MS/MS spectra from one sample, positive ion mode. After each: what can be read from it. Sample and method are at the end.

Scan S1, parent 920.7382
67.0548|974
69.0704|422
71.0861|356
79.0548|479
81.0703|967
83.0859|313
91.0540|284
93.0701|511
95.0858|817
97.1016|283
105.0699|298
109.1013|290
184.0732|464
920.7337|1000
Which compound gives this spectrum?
Fragments with one fitting formula: 109.1013 C8H13+, 105.0699 C8H9+, 97.1016 C7H13+, 95.0858 C7H11+, 93.0701 C7H9+, 91.0540 C7H7+, 83.0859 C6H11+, 81.0703 C6H9+, 79.0548 C6H7+, 71.0861 C5H11+, 69.0704 C5H9+, 67.0548 C5H7+. Commonly read as 91.0540 (benzyl or tropylium), though other structures fit. No formula scored well. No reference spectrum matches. RT = 4.7 min

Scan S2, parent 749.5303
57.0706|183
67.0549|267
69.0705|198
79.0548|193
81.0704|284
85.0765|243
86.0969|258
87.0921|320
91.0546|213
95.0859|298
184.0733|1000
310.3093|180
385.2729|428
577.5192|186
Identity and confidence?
Fragments with one fitting formula: 95.0859 C7H11+, 91.0546 C7H7+, 87.0921 C4H11N2+, 86.0969 C5H12N+, 85.0765 C4H9N2+, 81.0704 C6H9+, 79.0548 C6H7+, 69.0705 C5H9+, 67.0549 C5H7+, 57.0706 C4H9+. Commonly read as 91.0546 (benzyl or tropylium), though other structures fit. No formula scored well. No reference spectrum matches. RT = 4.8 min

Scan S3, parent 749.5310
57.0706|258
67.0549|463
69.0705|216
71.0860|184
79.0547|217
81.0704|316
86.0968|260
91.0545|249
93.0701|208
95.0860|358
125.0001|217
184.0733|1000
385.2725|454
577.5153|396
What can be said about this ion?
Fragments with one fitting formula: 95.0860 C7H11+, 93.0701 C7H9+, 91.0545 C7H7+, 86.0968 C5H12N+, 81.0704 C6H9+, 79.0547 C6H7+, 71.0860 C5H11+, 69.0705 C5H9+, 67.0549 C5H7+, 57.0706 C4H9+. Commonly read as 91.0545 (benzyl or tropylium), though other structures fit. No formula scored well. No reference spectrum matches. RT = 5.4 min

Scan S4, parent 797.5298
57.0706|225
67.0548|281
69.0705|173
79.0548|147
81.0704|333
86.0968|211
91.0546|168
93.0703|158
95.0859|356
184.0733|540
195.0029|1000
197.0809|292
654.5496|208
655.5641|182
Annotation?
Fragments with one fitting formula: 95.0859 C7H11+, 93.0703 C7H9+, 91.0546 C7H7+, 86.0968 C5H12N+, 81.0704 C6H9+, 79.0548 C6H7+, 69.0705 C5H9+, 67.0548 C5H7+, 57.0706 C4H9+. Commonly read as 91.0546 (benzyl or tropylium), though other structures fit. No formula scored well. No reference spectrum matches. RT = 5.4 min

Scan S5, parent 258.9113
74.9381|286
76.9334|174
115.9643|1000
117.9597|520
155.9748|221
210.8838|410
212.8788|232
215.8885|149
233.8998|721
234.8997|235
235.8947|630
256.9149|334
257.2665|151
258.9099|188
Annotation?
Reads as inorganic or metal-containing ion. Estimated probability 0.65. RT = 5.8 min

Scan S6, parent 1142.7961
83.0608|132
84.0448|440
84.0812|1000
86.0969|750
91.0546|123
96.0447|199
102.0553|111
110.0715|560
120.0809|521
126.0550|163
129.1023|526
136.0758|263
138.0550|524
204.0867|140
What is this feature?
Fragments with one fitting formula: 120.0809 C8H10N+, 110.0715 C5H8N3+, 102.0553 C4H8NO2+, 91.0546 C7H7+, 86.0969 C5H12N+, 84.0812 C5H10N+, 84.0448 C4H6NO+, 83.0608 C4H7N2+. Commonly read as 120.0809 (phenylalanine immonium), 110.0715 (histidine immonium), 84.0812 (lysine or pipecolate immonium), though other structures fit. No formula scored well. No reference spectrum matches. RT = 5.9 min

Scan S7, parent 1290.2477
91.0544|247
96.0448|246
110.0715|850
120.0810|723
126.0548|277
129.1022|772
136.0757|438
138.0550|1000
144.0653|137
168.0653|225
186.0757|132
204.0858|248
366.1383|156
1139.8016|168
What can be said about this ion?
Fragments with one fitting formula: 144.0653 C6H10NO3+, 120.0810 C8H10N+, 110.0715 C5H8N3+, 96.0448 C5H6NO+, 91.0544 C7H7+. Commonly read as 120.0810 (phenylalanine immonium), 110.0715 (histidine immonium), 91.0544 (benzyl or tropylium), though other structures fit. No formula scored well. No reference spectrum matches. RT = 5.9 min

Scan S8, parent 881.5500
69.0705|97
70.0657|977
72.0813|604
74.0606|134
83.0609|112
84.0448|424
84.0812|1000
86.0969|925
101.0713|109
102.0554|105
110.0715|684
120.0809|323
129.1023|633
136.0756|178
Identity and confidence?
Fragments with one fitting formula: 120.0809 C8H10N+, 110.0715 C5H8N3+, 102.0554 C4H8NO2+, 101.0713 C4H9N2O+, 86.0969 C5H12N+, 84.0812 C5H10N+, 84.0448 C4H6NO+, 83.0609 C4H7N2+, 74.0606 C3H8NO+, 72.0813 C4H10N+, 70.0657 C4H8N+, 69.0705 C5H9+. Commonly read as 120.0809 (phenylalanine immonium), 110.0715 (histidine immonium), 84.0812 (lysine or pipecolate immonium), though other structures fit. No formula scored well. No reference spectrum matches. RT = 6.0 min

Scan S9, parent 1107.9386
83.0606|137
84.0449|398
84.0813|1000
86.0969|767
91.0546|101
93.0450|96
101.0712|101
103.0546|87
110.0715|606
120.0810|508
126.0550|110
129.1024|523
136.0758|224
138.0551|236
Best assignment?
Fragments with one fitting formula: 120.0810 C8H10N+, 103.0546 C8H7+, 101.0712 C4H9N2O+, 93.0450 C5H5N2+, 91.0546 C7H7+, 86.0969 C5H12N+, 84.0813 C5H10N+, 84.0449 C4H6NO+, 83.0606 C4H7N2+. Commonly read as 120.0810 (phenylalanine immonium), 86.0969 (leucine or isoleucine immonium), 84.0813 (lysine or pipecolate immonium), though other structures fit. No formula scored well. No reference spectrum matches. RT = 6.0 min

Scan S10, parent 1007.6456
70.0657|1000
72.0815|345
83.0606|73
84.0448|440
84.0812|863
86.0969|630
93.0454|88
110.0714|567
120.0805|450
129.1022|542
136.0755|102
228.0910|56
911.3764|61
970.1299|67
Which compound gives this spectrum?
Fragments with one fitting formula: 120.0805 C8H10N+, 110.0714 C5H8N3+, 86.0969 C5H12N+, 84.0812 C5H10N+, 84.0448 C4H6NO+, 83.0606 C4H7N2+, 72.0815 C4H10N+, 70.0657 C4H8N+. Commonly read as 120.0805 (phenylalanine immonium), 110.0714 (histidine immonium), 86.0969 (leucine or isoleucine immonium), though other structures fit. No formula scored well. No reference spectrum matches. RT = 6.2 min

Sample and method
Mass spectrometer: Q Exactive
Method: C8 column, positive mode, Q Exactive
Run type: blank
Title: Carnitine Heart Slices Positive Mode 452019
Tags: Positive Polarity, C8 Column, Mice, Carnitine, Heart Slices, LCMS
